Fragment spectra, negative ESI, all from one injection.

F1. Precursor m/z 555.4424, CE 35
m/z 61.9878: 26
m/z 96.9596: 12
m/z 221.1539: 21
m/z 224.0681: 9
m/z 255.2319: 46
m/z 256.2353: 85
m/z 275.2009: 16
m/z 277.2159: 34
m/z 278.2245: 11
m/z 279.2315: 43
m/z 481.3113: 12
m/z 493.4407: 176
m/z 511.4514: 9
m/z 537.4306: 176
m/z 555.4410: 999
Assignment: Composition C36H59O4-; not identified further. This ion alone may not settle the call. Retention time: 1.3 min.

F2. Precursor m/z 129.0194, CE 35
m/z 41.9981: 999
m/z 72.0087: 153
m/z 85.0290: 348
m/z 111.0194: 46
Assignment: Likely formula C5H6O4 ([M-H]-, ion C5H5O4-). Some main peaks are unassigned, so the spectrum may be mixed. The spectrum may be mixed. Retention time: 1.5 min.

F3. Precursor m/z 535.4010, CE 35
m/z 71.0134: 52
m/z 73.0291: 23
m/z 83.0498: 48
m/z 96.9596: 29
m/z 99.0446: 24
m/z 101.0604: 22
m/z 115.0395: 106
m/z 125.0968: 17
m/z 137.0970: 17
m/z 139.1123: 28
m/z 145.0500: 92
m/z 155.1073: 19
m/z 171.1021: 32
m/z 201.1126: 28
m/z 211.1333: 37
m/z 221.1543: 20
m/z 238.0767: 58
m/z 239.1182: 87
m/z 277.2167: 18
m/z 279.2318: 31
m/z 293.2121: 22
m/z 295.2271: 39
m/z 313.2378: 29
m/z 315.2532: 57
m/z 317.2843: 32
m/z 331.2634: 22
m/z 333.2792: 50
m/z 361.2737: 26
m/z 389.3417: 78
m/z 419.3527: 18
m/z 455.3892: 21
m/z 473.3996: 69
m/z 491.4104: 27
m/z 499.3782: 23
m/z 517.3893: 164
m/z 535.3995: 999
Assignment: Likely formula C32H56O6 ([M-H]-, ion C32H55O6-). (p = 0.79). Retention time: 1.4 min.
Assigned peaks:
  71.0134 C3H3O2-
  73.0291 C3H5O2-
  83.0498 C5H7O-
  99.0446 C5H7O2-
  101.0604 C5H9O2-
  115.0395 C5H7O3-
  125.0968 C8H13O-
  137.0970 C9H13O-
  139.1123 C9H15O-
  145.0500 C6H9O4-
  155.1073 C9H15O2-
  171.1021 C9H15O3-
  201.1126 C10H17O4-
  211.1333 C12H19O3-
  221.1543 C14H21O2-
  277.2167 C18H29O2-
  279.2318 C18H31O2-
  295.2271 C18H31O3-
  313.2378 C18H33O4-
  315.2532 C18H35O4-
  317.2843 C22H37O-
  331.2634 C22H35O2-
  333.2792 C22H37O2-
  361.2737 C23H37O3-
  389.3417 C26H45O2-
  499.3782 C32H51O4- loss of 2 H2O
  535.3995 precursor

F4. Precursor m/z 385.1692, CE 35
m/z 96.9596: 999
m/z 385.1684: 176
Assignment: Likely formula C19H30O6S ([M-H]-, ion C19H29O6S-). Likely class: Steroids and steroid derivatives. A better scan would help confirm this. (p = 0.90). Retention time: 1.5 min.
Assigned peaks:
  96.9596 HO4S-
  385.1684 precursor
Candidates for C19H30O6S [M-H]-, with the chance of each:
  CC12CCC(OS(=O)(=O)O)CC1=CCC1C2CCC2(C)C(O)C(O)CC12 (0.09)
  CC12CCC3C(CCC4C(O)C(OS(=O)(=O)O)CCC43C)C1CCC2=O (0.07)
  11-beta-Hydroxyandrosterone-3-sulfate, CC12CC(O)C3C(CCC4CC(OS(=O)(=O)O)CCC43C)C1CCC2=O (0.07)
  CC12CCC(O)CC1=CC(O)C1C2CCC2(C)C(OS(=O)(=O)O)CCC12 (0.03)
  not listed (0.74)

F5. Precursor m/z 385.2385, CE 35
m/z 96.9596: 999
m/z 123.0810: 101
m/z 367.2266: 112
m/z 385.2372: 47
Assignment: Likely formula C24H34O4 ([M-H]-, ion C24H33O4-). Some main peaks are unassigned, so the spectrum may be mixed. Retention time: 1.4 min.

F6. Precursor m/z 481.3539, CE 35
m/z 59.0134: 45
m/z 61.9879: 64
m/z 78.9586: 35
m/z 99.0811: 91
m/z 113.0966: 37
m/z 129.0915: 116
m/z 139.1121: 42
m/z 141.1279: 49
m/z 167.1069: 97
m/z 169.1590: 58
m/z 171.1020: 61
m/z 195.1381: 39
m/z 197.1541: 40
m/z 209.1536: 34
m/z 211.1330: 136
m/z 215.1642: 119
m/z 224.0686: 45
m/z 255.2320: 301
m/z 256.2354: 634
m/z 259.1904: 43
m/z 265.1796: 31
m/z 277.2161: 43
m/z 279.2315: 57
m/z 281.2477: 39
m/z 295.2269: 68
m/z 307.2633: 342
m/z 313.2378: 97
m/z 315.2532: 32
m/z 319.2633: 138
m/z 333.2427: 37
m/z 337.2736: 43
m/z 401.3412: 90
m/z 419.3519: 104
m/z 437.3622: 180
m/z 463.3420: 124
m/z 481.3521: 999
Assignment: Composition C28H49O6-; not identified further. (p = 0.93). Retention time: 1.5 min.
Assigned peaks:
  59.0134 C2H3O2-
  99.0811 C6H11O-
  113.0966 C7H13O-
  129.0915 C7H13O2-
  139.1121 C9H15O-
  141.1279 C9H17O-
  167.1069 C10H15O2-
  169.1590 C11H21O-
  171.1020 C9H15O3-
  195.1381 C12H19O2-
  197.1541 C12H21O2-
  209.1536 C13H21O2-
  211.1330 C12H19O3-
  215.1642 C12H23O3-
  255.2320 C16H31O2-
  259.1904 C14H27O4-
  265.1796 C16H25O3-
  277.2161 C18H29O2-
  279.2315 C18H31O2-
  281.2477 C18H33O2-
  295.2269 C18H31O3-
  307.2633 C20H35O2-
  313.2378 C18H33O4-
  315.2532 C18H35O4-
  319.2633 C21H35O2-
  333.2427 C21H33O3-
  337.2736 C21H37O3-
  401.3412 C27H45O2- loss of CH4O4
  419.3519 C27H47O3- loss of CH2O3
  437.3622 C27H49O4- loss of CO2
  463.3420 C28H47O5- loss of H2O
  481.3521 precursor

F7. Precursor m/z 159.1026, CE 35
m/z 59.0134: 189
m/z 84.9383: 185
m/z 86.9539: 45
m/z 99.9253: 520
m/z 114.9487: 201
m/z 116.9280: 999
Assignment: Likely formula C8H16O3 ([M-H]-, ion C8H15O3-). Some main peaks are unassigned, so the spectrum may be mixed. The spectrum may be mixed. Retention time: 1.9 min.

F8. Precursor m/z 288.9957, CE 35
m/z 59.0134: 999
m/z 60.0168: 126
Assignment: Small ions: 59.0134 C2H3O2-. Formula candidates: C9H9N2O5S2- (score 0.47, explains 67%). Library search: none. Retention time: 1.8 min.

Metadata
Species: Homo sapiens
Mass spectrometer: Thermo Orbitrap Fusion Lumos Tribrid
Preparation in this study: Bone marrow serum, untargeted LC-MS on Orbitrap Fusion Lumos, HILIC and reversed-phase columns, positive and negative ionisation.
Treatment: CD19 CAR T cell therapy
Time: day 28 after CAR T infusion
Material: bone marrow serum
Method: HILIC negative
Clinical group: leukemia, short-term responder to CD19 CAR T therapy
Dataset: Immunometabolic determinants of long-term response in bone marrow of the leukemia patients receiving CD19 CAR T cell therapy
